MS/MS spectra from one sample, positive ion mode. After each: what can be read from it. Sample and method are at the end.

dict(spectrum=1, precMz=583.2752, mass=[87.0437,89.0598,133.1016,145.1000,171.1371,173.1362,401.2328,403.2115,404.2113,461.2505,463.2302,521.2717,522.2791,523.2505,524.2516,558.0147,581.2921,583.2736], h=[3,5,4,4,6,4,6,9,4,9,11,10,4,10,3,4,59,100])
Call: Tentative composition C27H44NaO12+. A better scan would help confirm this. RT 5.5 min.

dict(spectrum=2, precMz=578.3167, mass=[119.0848,145.0979,173.1291,201.1630,241.1967,259.2086,260.2108,261.1850,379.2466,381.2333,401.2260,461.2535,499.2862,501.2741,521.2801,575.3503,576.3292,578.3133], h=[40,36,18,100,20,25,18,62,38,21,21,47,39,78,31,19,30,27], annotation=["C9H11+","","","C15H21+","","","","C17H25O2+","C22H35O5+ (C5H13NO7 lost)","","","C26H37O7+ (CH11NO5 lost)","C26H43O9+ (CH5NO3 lost)","","C24H43NO11+•","","","C27H48NO12+ (precursor)"])
Call: Tentative composition C27H48NO12+. RT 5.5 min.

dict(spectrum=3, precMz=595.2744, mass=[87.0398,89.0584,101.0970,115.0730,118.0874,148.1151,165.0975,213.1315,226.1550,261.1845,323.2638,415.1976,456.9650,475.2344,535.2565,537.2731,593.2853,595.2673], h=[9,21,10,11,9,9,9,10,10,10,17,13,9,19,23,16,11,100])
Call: Tentative composition C28H44NaO12+. A better scan would help confirm this. RT 5.5 min.

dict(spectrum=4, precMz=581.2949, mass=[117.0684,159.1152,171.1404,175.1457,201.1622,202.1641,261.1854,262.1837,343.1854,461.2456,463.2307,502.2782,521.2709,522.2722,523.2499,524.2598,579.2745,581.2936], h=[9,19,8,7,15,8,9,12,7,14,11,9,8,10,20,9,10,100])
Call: Tentative composition C28H46NaO11+. A better scan would help confirm this. RT 5.5 min.

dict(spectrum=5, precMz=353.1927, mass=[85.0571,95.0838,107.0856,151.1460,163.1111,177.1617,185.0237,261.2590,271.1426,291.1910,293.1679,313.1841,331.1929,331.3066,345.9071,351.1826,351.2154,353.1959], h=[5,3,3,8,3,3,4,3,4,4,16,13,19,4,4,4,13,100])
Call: Losses from the precursor: C6H8O6 to 177.1617. Small ions: 107.0856 C8H11+. RT 5.5 min.

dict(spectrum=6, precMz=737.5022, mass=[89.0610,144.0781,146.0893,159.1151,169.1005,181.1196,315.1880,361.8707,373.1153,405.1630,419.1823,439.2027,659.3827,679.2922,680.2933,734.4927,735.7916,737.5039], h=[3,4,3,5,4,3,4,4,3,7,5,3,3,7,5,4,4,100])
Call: Tentative composition C36H74NaO13+. This ion alone may not settle the call. RT 5.5 min.

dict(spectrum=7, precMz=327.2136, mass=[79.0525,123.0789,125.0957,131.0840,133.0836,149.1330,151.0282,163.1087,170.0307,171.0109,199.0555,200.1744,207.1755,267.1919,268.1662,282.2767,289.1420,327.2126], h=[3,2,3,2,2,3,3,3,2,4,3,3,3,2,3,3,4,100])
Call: Tentative composition C16H32NaO5+. This ion alone may not settle the call. RT 5.5 min.

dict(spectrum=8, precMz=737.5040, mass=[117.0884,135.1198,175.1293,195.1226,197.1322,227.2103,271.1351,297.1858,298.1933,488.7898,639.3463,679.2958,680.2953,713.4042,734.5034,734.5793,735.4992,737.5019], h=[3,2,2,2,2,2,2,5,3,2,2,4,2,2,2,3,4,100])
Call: The ion is C36H74NaO13+. This ion alone may not settle the call. RT 5.5 min.

dict(spectrum=9, precMz=353.1930, mass=[81.0686,95.0834,105.0713,109.0998,151.1481,171.0343,199.0345,231.1729,233.1508,233.1871,291.1910,293.1704,294.1796,313.1845,331.1921,351.1733,351.2177,353.1947], h=[2,4,1,2,5,1,1,1,1,1,2,14,2,1,1,2,6,100], annotation=["","","","","C11H19+","","","","C13H22NaO2+ (C4H8O4 lost)","C14H26NaO+ (C3H4O5 lost)","C16H28NaO3+ (CH2O3 lost)","C15H26NaO4+ (C2H4O2 lost)","","","","","","C17H30NaO6+ (precursor)"])
Call: The ion is C17H30NaO6+. A better scan would help confirm this. RT 5.5 min.

dict(spectrum=10, precMz=674.4693, mass=[89.0587,133.0855,199.1688,200.1719,657.4434,674.4680], h=[4,9,100,12,9,48], annotation=["C4H9O2+ from *CCOCCO","C6H13O3+ from *CCOCCOCCO","C12H23O2+ from *CCOC(=O)CCCCCCCCC","","C32H65O13+ (NH3 lost)","C32H68NO13+ (precursor)"])
Call: [M+NH4]+ of C32H64O13, probably CCCCCCCCCC(=O)OCCOCCOCCOCCOCCOCCOCCOCCOCCOCCOCCO. RT 5.6 min.
Ranked candidates for C32H64O13 [M+NH4]+: CCCCCCCCCC(=O)OCCOCCOCCOCCOCCOCCOCCOCCOCCOCCOCCO, p=0.76; none of these, p=0.24

dict(spectrum=11, precMz=439.2296, mass=[89.0605,102.0698,121.1005,133.0876,155.1354,199.1691,200.1701,201.1693,319.1881,377.2353,378.2405,379.2006,437.2527,439.2321], h=[5,4,6,10,5,100,15,5,16,6,5,7,11,59], annotation=["C4H9O2+","","C9H13+","","","C12H23O2+","","","","","","","","C21H36NaO8+ (precursor)"])
Call: Tentative composition C21H36NaO8+. A better scan would help confirm this. RT 5.6 min.

dict(spectrum=12, precMz=439.2294, mass=[107.0842,121.0991,135.1149,171.1379,177.1628,199.1677,229.2215,259.1632,317.2059,319.1902,372.1636,377.2292,379.2105,380.2134,423.3418,437.2068,437.2499,439.2304], h=[2,2,3,2,4,8,2,2,2,7,2,2,13,6,2,3,16,100], annotation=["","","","C10H19O2+","C13H21+","C12H23O2+","","","","C19H27O4+ (C2H9NaO4 lost)","","C20H34NaO5+ (CH2O3 lost)","","","","","","C21H36NaO8+ (precursor)"])
Call: Tentative composition C21H36NaO8+. A better scan would help confirm this. RT 5.7 min.

dict(spectrum=13, precMz=434.2752, mass=[81.0670,107.0831,109.1004,121.1011,135.1138,149.1331,165.0883,177.1573,195.1739,199.1682,217.1930,237.1822,257.1866,297.2050,298.2138,356.2407,357.2271,358.2293], h=[12,23,17,45,15,16,11,24,25,26,23,21,11,73,24,13,100,22], annotation=["","","C8H13+","C9H13+","","C11H17+","","","C13H23O+","C12H23O2+","","","","C17H29O4+ (C4H11NO4 lost)","","C19H34NO5+ (C2H6O3 lost)","C19H33O6+ (C2H7NO2 lost)",""])
Call: Tentative composition C21H40NO8+. A better scan would help confirm this. RT 5.7 min.

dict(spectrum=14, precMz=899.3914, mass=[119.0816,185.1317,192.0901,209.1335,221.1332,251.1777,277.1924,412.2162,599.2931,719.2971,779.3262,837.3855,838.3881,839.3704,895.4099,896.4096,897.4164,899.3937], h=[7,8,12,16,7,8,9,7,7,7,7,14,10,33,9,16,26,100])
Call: Losses from the precursor: C2H4O2 to 839.3704. RT 5.7 min.

dict(spectrum=15, precMz=358.2324, mass=[85.0267,91.0514,95.0834,99.1278,107.0559,107.0801,109.0985,121.0432,121.1018,124.1161,135.1147,139.1118,161.0033,177.1631,178.1657,223.1712,237.1833,297.2075], h=[6,7,18,7,6,9,16,6,40,8,38,11,6,100,15,6,16,17], annotation=["","","","","","","","","C9H13+","","","","","C13H21+ (C8H11N3S lost)","","","",""])
Call: Likely formula C21H31N3S ([M+H]+, ion C21H32N3S+). A better scan would help confirm this. RT 5.7 min.
Ranked candidates for C21H31N3S [M+H]+: CC(C=CC1=C(C)CCCC1(C)C)=CC=CC(C)=CC=NNC(N)=S, p=0.24; none of these, p=0.76

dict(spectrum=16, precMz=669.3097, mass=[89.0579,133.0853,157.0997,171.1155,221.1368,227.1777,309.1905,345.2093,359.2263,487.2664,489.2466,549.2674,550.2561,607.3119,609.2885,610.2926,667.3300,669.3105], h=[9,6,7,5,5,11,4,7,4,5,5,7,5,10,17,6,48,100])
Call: Tentative composition C31H50NaO14+. RT 5.7 min.

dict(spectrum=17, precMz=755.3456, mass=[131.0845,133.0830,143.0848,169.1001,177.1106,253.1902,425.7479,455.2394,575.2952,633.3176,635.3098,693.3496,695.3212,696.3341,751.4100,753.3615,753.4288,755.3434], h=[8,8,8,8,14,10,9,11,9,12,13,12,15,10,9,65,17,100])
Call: Tentative composition C35H56NaO16+. This ion alone may not settle the call. RT 5.7 min.

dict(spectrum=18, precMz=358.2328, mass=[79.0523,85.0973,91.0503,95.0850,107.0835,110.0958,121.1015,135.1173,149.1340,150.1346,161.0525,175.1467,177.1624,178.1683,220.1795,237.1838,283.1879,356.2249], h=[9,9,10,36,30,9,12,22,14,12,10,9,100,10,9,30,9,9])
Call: Small ions: 135.1173 C10H15+, 121.1015 C9H13+, 110.0958 C7H12N+, 95.0850 C7H11+. RT 5.7 min.

dict(spectrum=19, precMz=669.3093, mass=[119.0861,133.0854,155.0968,171.1173,221.1394,227.1775,228.1808,287.2017,341.2188,489.2441,549.2703,550.2678,607.3047,609.2864,610.2889,667.2630,667.3282,669.3098], h=[3,4,3,3,3,18,4,3,4,4,6,5,6,15,7,3,21,100], annotation=["C9H11+","C6H13O3+","","C13H15+","","","","C19H27O2+","","C25H38NaO8+ (C6H12O6 lost)","C29H41O10+ (C2H9NaO4 lost)","","C30H48NaO11+ (CH2O3 lost)","C29H46NaO12+ (C2H4O2 lost)","","","","C31H50NaO14+ (precursor)"])
Call: Tentative composition C31H50NaO14+. RT 5.7 min.

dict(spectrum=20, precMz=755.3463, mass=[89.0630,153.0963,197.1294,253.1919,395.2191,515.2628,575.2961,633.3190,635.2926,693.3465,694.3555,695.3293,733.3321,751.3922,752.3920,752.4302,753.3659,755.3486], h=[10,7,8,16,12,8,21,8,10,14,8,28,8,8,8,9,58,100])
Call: Tentative composition C35H56NaO16+. This ion alone may not settle the call. RT 5.7 min.

dict(spectrum=21, precMz=669.3096, mass=[133.0841,171.1173,227.1787,228.1831,327.1969,341.2141,345.2075,359.2253,427.2401,489.2434,547.2832,549.2666,607.3134,609.2894,610.2949,611.3027,667.3273,669.3105], h=[4,5,15,3,3,4,3,3,3,4,4,12,4,20,5,3,17,100], annotation=["","C13H15+","C17H23+","","C21H27O3+","C15H33O8+","C21H29O4+","","","C25H38NaO8+ (C6H12O6 lost)","C28H44NaO9+ (C3H6O5 lost)","","","","","","","C31H50NaO14+ (precursor)"])
Call: Tentative composition C31H50NaO14+. RT 5.7 min.

dict(spectrum=22, precMz=664.3550, mass=[89.0591,95.0855,133.0844,133.0997,145.1009,147.1141,157.1014,171.1212,227.1799,228.1824,287.1990,288.2049,547.2836,549.2685,587.3054,588.3127,609.2780,664.3542], h=[10,14,12,14,22,22,12,13,100,13,14,10,13,13,56,15,15,16], annotation=["C4H9O2+","C7H11+","","","C11H13+","","C12H13+","","C17H23+","","C19H27O2+","","","C29H41O10+ (C2H13NO4 lost)","C29H47O12+ (C2H7NO2 lost)","C29H48O12+•","","C31H54NO14+ (precursor)"])
Call: Tentative composition C31H54NO14+. This ion alone may not settle the call. RT 5.7 min.

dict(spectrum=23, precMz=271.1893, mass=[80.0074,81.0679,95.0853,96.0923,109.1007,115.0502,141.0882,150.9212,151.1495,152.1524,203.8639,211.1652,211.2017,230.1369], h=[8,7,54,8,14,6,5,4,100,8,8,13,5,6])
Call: The ion is C15H27O4+. A better scan would help confirm this. RT 5.7 min.

dict(spectrum=24, precMz=664.3542, mass=[119.0828,121.0979,129.0694,133.1025,145.1014,157.1018,161.1319,171.1187,185.1321,227.1792,228.1868,287.1991,347.2221,405.2635,587.3063,588.3030,609.2861,664.3480], h=[10,9,15,9,20,8,12,8,19,100,12,21,15,8,53,21,11,20], annotation=["","","C10H9+","","C11H13+","C12H13+","C12H17+","","C14H17+","C17H23+","C17H24+•","C19H27O2+","C21H31O4+","C24H37O5+","C29H47O12+ (C2H7NO2 lost)","C28H46NO12+ (C3H8O2 lost)","","C31H54NO14+ (precursor)"])
Call: Tentative composition C31H54NO14+. This ion alone may not settle the call. RT 5.7 min.

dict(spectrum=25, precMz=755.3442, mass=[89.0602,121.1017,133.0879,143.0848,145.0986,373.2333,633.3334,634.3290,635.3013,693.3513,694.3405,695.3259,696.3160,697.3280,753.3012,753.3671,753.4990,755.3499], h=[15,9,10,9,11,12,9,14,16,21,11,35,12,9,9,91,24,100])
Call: Tentative composition C35H56NaO16+. This ion alone may not settle the call. RT 5.8 min.

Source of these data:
Organism or sample type: Homo sapiens
Acquired on: maXis
Study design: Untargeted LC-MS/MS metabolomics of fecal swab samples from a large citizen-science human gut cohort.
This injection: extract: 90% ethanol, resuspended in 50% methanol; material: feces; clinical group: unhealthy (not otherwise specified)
Title: AmericanGut3K dataset
